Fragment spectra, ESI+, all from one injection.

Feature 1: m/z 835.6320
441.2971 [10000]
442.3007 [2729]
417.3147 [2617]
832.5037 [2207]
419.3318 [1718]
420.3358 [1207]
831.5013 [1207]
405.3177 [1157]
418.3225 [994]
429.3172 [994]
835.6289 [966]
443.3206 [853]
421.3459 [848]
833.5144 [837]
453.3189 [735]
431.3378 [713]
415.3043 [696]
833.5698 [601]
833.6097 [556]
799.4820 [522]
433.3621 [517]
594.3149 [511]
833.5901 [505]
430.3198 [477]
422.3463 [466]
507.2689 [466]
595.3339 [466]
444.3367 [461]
Tentative composition C48H88N2O7P+. This ion alone may not settle the call. Observed at 11.8 min.

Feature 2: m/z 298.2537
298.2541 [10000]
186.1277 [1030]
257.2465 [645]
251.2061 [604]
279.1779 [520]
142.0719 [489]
Tentative composition C21H32N+. Observed at 5.0 min.

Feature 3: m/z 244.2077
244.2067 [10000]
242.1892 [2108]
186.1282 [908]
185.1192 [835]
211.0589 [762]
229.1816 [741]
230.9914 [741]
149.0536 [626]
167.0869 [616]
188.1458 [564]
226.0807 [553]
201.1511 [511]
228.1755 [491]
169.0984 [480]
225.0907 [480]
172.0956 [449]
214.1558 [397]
Tentative composition C17H26N+. This scan alone may not settle the call. Observed at 4.2 min.

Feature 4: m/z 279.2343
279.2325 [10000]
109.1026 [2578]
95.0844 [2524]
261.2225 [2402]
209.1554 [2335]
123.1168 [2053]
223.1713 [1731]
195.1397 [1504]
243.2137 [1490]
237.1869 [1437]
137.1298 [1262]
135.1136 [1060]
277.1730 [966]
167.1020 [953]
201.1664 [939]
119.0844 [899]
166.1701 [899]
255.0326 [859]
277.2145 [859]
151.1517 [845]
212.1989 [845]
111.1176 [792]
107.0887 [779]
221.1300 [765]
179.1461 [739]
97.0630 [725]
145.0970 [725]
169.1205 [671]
Tentative composition C18H31O2+. Observed at 8.8 min.
Peaks: 95.0844 = C7H11+; 97.0630 = C6H9O+; 109.1026 = C8H13+; 111.1176 = C8H15+; 119.0844 = C9H11+; 123.1168 = C9H15+; 169.1205 = C10H17O2+; 195.1397 = C12H19O2+ loss of C6H12; 209.1554 = C13H21O2+ loss of C5H10; 223.1713 = C14H23O2+ loss of C4H8; 237.1869 = C15H25O2+ loss of C3H6; 243.2137 = C18H27+ loss of 2 H2O; 261.2225 = C18H29O+ loss of H2O; 279.2325 = precursor

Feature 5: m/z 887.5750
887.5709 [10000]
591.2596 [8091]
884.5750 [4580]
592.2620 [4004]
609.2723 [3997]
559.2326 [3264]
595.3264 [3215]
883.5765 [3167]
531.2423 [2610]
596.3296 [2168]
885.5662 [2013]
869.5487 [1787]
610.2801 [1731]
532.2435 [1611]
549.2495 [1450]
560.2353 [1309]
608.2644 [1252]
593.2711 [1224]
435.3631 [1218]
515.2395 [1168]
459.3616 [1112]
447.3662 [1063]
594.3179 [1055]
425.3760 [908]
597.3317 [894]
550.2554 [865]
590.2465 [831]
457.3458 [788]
Tentative composition C55H75N4O6+. Observed at 13.0 min.
Peaks: 531.2423 = C33H31N4O3+; 549.2495 = C33H33N4O4+; 550.2554 = C35H36NO5+; 559.2326 = C34H31N4O4+; 591.2596 = C35H35N4O5+; 594.3179 = C38H44NO5+; 596.3296 = C40H42N3O2+; 609.2723 = C35H37N4O6+; 869.5487 = C55H73N4O5+ loss of H2O
Possible structures for C55H74N4O6 [M+H]+ (probability): 32% Bacteriochlorophyll B, CC=C1c2cc3[nH]c4c(c3C)C(=O)C(C(=O)OC)c4c3nc(cc4[nH]c(cc(n2)C1C)c(C(C)=O)c4C)C(C)C3CCC(=O)OCC=C(C)CCCC(C)CCCC(C)CCCC(C)C; 68% other

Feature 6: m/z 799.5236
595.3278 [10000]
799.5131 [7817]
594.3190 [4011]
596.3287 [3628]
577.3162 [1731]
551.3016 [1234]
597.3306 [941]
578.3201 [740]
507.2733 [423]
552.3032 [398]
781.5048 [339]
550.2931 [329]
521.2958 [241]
Tentative composition C51H67N4O4+. Class: Tetrapyrroles and derivatives. Observed at 13.4 min.
Peaks: 577.3162 = C36H41N4O3+; 799.5131 = precursor
Possible structures for C51H66N4O4 [M+H]+ (probability): 33% CCCC1=C(C)C2=NC1=CC1=C(CC)C3=C(O)CC(=C4NC(=C(C)C5=NC(=C2)C(C(C)O)=C5C)C(C)C4CCC(=O)OCC=C(C)CCC=C(C)CCC=C(C)C)C3=N1; 17% CCC1=C2C=C3N=C(C=C4N=C(C=C5NC(=C6CC(O)=C1C6=N2)C(CCC(=O)OCC=C(C)CCC=C(C)CCC=C(C)C)C5C)C(C)=C4C(C)O)C(C)=C3CC(C)C; 10% CC(C)=CCCC(C)=CCCC(C)=CCOC(=O)CCC1C2=C3CC(O)=C4C3=NC(=C4C)C=C3N=C(C=C4N=C(C(C)=C4C(C)O)C(C)=C(N2)C1C)C(C)=C3CC(C)C; 40% other

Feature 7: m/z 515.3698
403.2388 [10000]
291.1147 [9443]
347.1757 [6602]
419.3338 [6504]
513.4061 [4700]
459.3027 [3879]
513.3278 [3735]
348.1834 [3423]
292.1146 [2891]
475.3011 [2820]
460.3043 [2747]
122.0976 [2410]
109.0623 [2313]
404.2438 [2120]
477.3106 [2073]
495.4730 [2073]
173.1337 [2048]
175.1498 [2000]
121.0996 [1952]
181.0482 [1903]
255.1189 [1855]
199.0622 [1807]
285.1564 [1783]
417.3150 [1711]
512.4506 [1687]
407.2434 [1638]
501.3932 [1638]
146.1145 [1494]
Tentatively Irgafos 38, CCOP(Oc1c(C)cc(C(C)(C)C)cc1C(C)(C)C)Oc1c(C)cc(C(C)(C)C)cc1C(C)(C)C (C32H51O3P, [M+H]+). Observed at 12.2 min.

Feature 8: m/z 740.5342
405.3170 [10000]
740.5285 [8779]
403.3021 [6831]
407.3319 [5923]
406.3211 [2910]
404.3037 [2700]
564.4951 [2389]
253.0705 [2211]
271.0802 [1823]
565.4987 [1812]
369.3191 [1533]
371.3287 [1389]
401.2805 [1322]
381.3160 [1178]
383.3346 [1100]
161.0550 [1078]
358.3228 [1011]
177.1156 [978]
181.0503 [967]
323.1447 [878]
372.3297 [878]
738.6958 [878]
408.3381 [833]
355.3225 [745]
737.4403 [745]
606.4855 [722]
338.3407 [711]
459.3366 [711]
Tentative composition C39H75NNaO10+. This ion alone may not settle the call. Observed at 11.5 min.
Peaks: 181.0503 = C9H9O4+; 338.3407 = C22H44NO+; 355.3225 = C22H43O3+; 369.3191 = C26H41O+; 372.3297 = C25H42NO+; 383.3346 = C27H43O+; 459.3366 = C25H47O7+; 564.4951 = C33H67NNaO4+; 740.5285 = precursor

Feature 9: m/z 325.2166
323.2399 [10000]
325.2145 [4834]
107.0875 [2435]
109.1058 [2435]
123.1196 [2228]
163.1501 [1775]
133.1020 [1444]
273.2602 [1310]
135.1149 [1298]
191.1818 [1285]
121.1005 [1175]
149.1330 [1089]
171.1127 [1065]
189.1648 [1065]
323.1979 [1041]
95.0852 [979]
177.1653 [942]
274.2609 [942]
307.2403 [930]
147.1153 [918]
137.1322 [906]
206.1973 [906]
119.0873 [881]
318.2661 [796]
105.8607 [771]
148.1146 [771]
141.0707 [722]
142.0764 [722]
Tentative composition C20H30NaO2+. This ion alone may not settle the call. Observed at 8.8 min.

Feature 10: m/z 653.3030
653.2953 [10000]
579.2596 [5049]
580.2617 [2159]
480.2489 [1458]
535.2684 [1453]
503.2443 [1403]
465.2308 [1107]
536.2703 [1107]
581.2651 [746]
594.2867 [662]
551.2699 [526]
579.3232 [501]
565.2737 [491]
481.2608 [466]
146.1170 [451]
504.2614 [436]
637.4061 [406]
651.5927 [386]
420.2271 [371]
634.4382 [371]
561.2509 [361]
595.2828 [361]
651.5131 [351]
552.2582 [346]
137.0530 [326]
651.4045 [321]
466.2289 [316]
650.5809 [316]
C37H41N4O7+; most likely C37H40N4O7 as [M+H]+. No structure assigned. This scan alone may not settle the call. Observed at 11.3 min.
Peaks: 146.1170 = C7H16NO2+; 420.2271 = C25H30N3O3+; 504.2614 = C33H34N3O2+; 561.2509 = C34H33N4O4+ loss of C3H8O3; 565.2737 = C35H37N2O5+ loss of C2H4N2O2; 579.2596 = C34H35N4O5+ loss of C3H6O2; 595.2828 = C36H39N2O6+ loss of CH2N2O; 653.2953 = precursor

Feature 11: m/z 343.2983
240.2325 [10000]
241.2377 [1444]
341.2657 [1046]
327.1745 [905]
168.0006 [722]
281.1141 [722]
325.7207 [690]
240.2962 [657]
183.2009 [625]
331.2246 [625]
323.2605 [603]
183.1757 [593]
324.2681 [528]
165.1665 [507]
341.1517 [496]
Composition C19H39N2O3+; not identified further. Class: Carboxylic acids and derivatives. This scan alone may not settle the call. Observed at 4.4 min.
Peaks: 183.1757 = C12H23O+; 240.2325 = C15H30NO+

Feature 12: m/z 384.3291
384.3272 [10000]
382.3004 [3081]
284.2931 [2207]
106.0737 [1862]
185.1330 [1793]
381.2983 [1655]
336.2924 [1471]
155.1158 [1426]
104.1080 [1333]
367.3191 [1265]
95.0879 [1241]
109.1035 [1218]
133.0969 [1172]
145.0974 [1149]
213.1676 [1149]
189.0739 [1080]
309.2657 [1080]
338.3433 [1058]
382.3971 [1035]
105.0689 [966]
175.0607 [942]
Tentative composition C26H42NO+. This scan alone may not settle the call. Observed at 10.4 min.

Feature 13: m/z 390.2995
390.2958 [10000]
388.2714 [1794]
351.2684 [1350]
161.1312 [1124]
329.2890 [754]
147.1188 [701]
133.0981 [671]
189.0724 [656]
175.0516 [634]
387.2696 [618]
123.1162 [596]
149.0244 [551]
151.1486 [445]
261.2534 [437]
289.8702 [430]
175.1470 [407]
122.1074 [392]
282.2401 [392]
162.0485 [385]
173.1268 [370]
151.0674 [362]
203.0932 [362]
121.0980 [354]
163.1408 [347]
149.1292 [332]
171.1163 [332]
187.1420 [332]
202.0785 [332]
Tentative composition C24H40NO3+. Observed at 10.6 min.

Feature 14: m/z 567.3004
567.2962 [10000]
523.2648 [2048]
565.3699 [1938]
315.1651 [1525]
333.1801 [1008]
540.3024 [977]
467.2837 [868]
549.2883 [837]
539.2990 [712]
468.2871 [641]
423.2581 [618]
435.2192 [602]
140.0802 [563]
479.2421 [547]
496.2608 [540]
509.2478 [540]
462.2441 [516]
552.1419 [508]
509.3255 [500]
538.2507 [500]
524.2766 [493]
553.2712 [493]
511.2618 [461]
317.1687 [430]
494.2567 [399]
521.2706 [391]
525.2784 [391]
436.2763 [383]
Tentative composition C34H39N4O4+. This scan alone may not settle the call. Observed at 8.3 min.
Peaks: 140.0802 = C6H10N3O+; 333.1801 = C18H25N2O4+; 435.2192 = C28H27N4O+; 436.2763 = C30H34N3+; 467.2837 = C30H35N4O+; 468.2871 = C32H38NO2+ loss of C2HN3O2; 479.2421 = C30H31N4O2+ loss of C4H8O2; 496.2608 = C31H34N3O3+ loss of C3H5NO; 509.2478 = C32H33N2O4+ loss of C2H6N2; 511.2618 = C32H35N2O4+ loss of C2H4N2; 525.2784 = C33H37N2O4+ loss of CH2N2; 539.2990 = C33H39N4O3+ loss of CO; 549.2883 = C34H37N4O3+ loss of H2O; 567.2962 = precursor

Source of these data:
Species: Cyanobacteria
Mass spectrometer: maXis
Preparation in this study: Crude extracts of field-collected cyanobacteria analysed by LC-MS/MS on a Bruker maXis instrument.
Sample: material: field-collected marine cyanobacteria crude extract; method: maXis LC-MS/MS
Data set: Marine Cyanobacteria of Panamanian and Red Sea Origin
